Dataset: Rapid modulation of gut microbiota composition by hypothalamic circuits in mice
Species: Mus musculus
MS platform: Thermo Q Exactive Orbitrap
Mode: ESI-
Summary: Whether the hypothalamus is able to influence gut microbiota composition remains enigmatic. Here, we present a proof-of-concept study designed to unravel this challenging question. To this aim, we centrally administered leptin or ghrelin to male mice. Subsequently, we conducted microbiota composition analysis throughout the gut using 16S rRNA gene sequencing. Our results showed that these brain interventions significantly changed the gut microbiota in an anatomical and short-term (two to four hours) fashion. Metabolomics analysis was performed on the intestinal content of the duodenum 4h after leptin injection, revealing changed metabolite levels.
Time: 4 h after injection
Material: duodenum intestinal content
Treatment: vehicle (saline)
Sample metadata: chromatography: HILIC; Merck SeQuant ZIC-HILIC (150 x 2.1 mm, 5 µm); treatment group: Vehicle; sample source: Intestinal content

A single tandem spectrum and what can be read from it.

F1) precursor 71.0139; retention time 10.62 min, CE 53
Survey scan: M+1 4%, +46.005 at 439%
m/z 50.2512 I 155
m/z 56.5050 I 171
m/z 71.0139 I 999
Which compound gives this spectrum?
Ion formula probably C3H3O2-. Possibly formed in the source.
